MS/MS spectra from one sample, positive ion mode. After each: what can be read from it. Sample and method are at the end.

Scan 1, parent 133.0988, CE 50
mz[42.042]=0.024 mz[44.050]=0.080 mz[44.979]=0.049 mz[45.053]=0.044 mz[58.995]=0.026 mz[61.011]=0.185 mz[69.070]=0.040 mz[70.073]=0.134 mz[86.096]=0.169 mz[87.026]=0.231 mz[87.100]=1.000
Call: Fragments with one fitting formula: 86.096 C5H12N+, 44.050 C2H6N+. The spectrum may be mixed. Elutes at 333 s.

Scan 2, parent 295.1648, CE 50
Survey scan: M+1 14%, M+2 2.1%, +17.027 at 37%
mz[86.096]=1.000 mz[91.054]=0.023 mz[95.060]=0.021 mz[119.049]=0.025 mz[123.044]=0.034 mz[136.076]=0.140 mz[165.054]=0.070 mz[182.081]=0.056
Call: Tentatively H-Leu-Tyr-OH, CC(C)CC(N)C(=O)NC(Cc1ccc(O)cc1)C(=O)O or a related isomer (C15H22N2O4, [M+H]+). Class: Carboxylic acids and derivatives. Elutes at 332 s.
Fragment ions: 86.096 = C5H12N+; 136.076 = C8H10NO+; 165.054 = C9H9O3+; 182.081 = C9H12NO3+
Ranked candidates for C15H22N2O4 [M+H]+: H-Leu-Tyr-OH, CC(C)CC(N)C(=O)NC(Cc1ccc(O)cc1)C(=O)O (65%); Ile-Tyr, CCC(C)C(N)C(=O)NC(Cc1ccc(O)cc1)C(=O)O (11%); something else (24%)

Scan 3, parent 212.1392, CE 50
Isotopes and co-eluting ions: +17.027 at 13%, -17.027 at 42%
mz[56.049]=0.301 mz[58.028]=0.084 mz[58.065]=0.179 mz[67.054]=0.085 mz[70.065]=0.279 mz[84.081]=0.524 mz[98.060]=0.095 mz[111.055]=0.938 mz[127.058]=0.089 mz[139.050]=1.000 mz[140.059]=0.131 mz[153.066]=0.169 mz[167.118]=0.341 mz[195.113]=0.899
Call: Likely formula C10H17N3O2 ([M+H]+, ion C10H18N3O2+). Elutes at 332 s.
Fragment ions: 56.049 = C3H6N+; 58.028 = C2H4NO+; 58.065 = C3H8N+; 67.054 = C5H7+; 70.065 = C4H8N+; 84.081 = C5H10N+; 98.060 = C5H8NO+; 111.055 = C5H7N2O+; 139.050 = C6H7N2O2+; 140.059 = C6H8N2O2+•; 153.066 = C7H9N2O2+; 167.118 = C9H15N2O+; 195.113 = C10H15N2O2+

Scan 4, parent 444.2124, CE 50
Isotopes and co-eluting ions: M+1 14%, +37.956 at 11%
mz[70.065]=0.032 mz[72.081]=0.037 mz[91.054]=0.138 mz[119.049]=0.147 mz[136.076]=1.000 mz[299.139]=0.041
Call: Likely Tyr-Tyr-Val, CC(C)C(NC(=O)C(Cc1ccc(O)cc1)NC(=O)C(N)Cc1ccc(O)cc1)C(=O)O or a close isomer (C23H29N3O6, [M+H]+). Class: Carboxylic acids and derivatives. Elutes at 333 s.
Fragment ions: 91.054 = C7H7+; 119.049 = C8H7O+; 136.076 = C8H10NO+; 299.139 = C17H19N2O3+
Ranked candidates for C23H29N3O6 [M+H]+: Tyr-Tyr-Val, CC(C)C(NC(=O)C(Cc1ccc(O)cc1)NC(=O)C(N)Cc1ccc(O)cc1)C(=O)O (72%); something else (28%)

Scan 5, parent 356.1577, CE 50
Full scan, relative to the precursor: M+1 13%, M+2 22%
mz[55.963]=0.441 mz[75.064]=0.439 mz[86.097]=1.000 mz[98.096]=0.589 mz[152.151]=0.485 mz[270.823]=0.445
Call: Composition C14H27KN3O5+; not identified further. This ion alone may not settle the call. Some main peaks are unassigned, so the spectrum may be mixed. Elutes at 333 s.

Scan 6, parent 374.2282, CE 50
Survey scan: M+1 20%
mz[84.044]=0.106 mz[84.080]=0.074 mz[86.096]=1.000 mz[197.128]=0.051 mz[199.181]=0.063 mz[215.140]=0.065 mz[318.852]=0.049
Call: Likely formula C17H31N3O6 ([M+H]+, ion C17H32N3O6+). Elutes at 335 s.
Fragment ions: 84.044 = C4H6NO+; 84.080 = C5H10N+; 86.096 = C5H12N+; 197.128 = C10H17N2O2+; 199.181 = C11H23N2O+; 215.140 = C10H19N2O3+

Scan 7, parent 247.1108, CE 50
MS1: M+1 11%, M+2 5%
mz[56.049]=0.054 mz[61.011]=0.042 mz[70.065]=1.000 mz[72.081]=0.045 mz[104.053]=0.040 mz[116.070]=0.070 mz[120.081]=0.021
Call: Likely Methionylproline, CSCCC(N)C(=O)N1CCCC1C(=O)O or a close isomer (C10H18N2O3S, [M+H]+). Class: Carboxylic acids and derivatives. Elutes at 335 s.
Fragment ions: 56.049 = C3H6N+; 61.011 = C2H5S+; 70.065 = C4H8N+; 72.081 = C4H10N+; 116.070 = C5H10NO2+
Ranked candidates for C10H18N2O3S [M+H]+: Methionylproline, CSCCC(N)C(=O)N1CCCC1C(=O)O (73%); Prolyl-Methionine, CSCCC(NC(=O)C1CCCN1)C(=O)O (4%); something else (23%)

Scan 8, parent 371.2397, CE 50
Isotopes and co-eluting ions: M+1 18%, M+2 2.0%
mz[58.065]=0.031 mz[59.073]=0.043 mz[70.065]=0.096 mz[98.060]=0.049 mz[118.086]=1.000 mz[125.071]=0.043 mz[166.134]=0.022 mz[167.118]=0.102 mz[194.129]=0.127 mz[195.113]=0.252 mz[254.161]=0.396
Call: Tentative formulas, best first: C16H31N6O4+ (score 0.57, explains 89%). The first would be C16H30N6O4 as [M+H]+. Assuming C16H31N6O4+: main product ions: 254.161 C11H20N5O2+, 195.113 C10H15N2O2+, 194.129 C10H16N3O+, 167.118 C9H15N2O+, 125.071 C6H9N2O+, 118.086 C5H12NO2+, 98.060 C5H8NO+, 70.065 C4H8N+. Elutes at 334 s.

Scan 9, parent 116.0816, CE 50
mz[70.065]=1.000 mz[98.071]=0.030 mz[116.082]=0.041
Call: Likely formula C4H9N3O ([M+H]+, ion C4H10N3O+). The spectrum may be mixed. Elutes at 334 s.

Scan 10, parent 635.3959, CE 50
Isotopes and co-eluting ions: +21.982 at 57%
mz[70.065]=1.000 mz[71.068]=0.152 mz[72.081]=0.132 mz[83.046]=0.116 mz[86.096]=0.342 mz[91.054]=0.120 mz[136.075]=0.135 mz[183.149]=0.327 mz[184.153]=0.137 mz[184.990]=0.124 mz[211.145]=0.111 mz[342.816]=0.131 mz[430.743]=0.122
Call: Likely formula C14H27N3O5 ([2M+H]+, ion C28H55N6O10+). This ion alone may not settle the call. Elutes at 333 s.
Fragment ions: 70.065 = C4H8N+; 72.081 = C4H10N+; 86.096 = C5H12N+; 91.054 = C7H7+; 136.075 = C8H10NO+; 183.149 = C10H19N2O+

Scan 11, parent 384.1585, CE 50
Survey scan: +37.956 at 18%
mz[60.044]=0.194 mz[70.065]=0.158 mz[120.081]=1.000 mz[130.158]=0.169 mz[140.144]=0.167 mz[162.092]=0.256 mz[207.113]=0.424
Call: Tentatively Ser-Phe-Met, CSCCC(NC(=O)C(Cc1ccccc1)NC(=O)C(N)CO)C(=O)O or a related isomer (C17H25N3O5S, [M+H]+). Class: Polypeptides. A better scan would help confirm this. Elutes at 334 s.
Fragment ions: 60.044 = C2H6NO+; 70.065 = C4H8N+; 120.081 = C8H10N+; 140.144 = C9H18N+; 162.092 = C10H12NO+; 207.113 = C11H15N2O2+
Ranked candidates for C17H25N3O5S [M+H]+: Ser-Phe-Met, CSCCC(NC(=O)C(Cc1ccccc1)NC(=O)C(N)CO)C(=O)O (65%); Phe-Ser-Met, CSCCC(NC(=O)C(CO)NC(=O)C(N)Cc1ccccc1)C(=O)O (6%); something else (29%)

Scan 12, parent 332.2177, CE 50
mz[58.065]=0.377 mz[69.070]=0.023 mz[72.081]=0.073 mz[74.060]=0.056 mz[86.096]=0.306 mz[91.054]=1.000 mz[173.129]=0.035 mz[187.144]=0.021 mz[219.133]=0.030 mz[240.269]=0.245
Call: Likely formula C15H29N3O5 ([M+H]+, ion C15H30N3O5+). A better scan would help confirm this. The spectrum may be mixed. Elutes at 334 s.
Fragment ions: 58.065 = C3H8N+; 72.081 = C4H10N+; 74.060 = C3H8NO+; 86.096 = C5H12N+; 91.054 = C7H7+
Ranked candidates for C15H29N3O5 [M+H]+: Ile-Thr-Val, CCC(C)C(N)C(=O)NC(C(=O)NC(C(=O)O)C(C)C)C(C)O (45%); Leu-Thr-Val, CC(C)CC(N)C(=O)NC(C(=O)NC(C(=O)O)C(C)C)C(C)O (7%); something else (48%)

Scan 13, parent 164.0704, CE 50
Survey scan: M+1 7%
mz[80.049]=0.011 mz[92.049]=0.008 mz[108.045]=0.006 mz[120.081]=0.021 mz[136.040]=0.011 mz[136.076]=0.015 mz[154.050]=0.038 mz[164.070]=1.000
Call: Composition C9H10NO2+; not identified further. Class: Pyridines and derivatives. Elutes at 334 s.
Fragment ions: 80.049 = C5H6N+; 92.049 = C6H6N+; 108.045 = C6H6NO+; 120.081 = C8H10N+; 136.040 = C7H6NO2+; 136.076 = C8H10NO+; 164.070 = precursor
Ranked candidates for C9H9NO2 [M+H]+: 2-cyclopropylpyridine-4-carboxylic acid, O=C(O)c1ccnc(C2CC2)c1 (19%); something else (81%)

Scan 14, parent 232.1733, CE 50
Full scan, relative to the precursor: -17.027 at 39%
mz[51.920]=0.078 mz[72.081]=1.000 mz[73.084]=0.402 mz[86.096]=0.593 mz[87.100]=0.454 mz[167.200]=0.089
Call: Tentatively ValylIsoleucine, CCC(C)C(NC(=O)C(N)C(C)C)C(=O)O or a related isomer (C11H22N2O3, [M+H]+). Class: Carboxylic acids and derivatives. What was isolated is the M+1 isotope of that ion. Elutes at 332 s.

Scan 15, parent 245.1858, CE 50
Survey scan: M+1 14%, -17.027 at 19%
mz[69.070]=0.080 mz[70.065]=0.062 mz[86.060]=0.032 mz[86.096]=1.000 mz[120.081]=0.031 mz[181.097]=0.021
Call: Tentatively H-Leu-Ile-OH, CCC(C)C(NC(=O)C(N)CC(C)C)C(=O)O or a related isomer (C12H24N2O3, [M+H]+). Class: Carboxylic acids and derivatives. Elutes at 334 s.
Fragment ions: 69.070 = C5H9+; 70.065 = C4H8N+; 86.096 = C5H12N+

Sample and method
Sample origin: Escherichia coli
Instrument: Thermo Orbitrap Exploris 240
Time: 0 h
Material: culture supernatant
Dose: 4x MIC
Strain: clinical isolate
Data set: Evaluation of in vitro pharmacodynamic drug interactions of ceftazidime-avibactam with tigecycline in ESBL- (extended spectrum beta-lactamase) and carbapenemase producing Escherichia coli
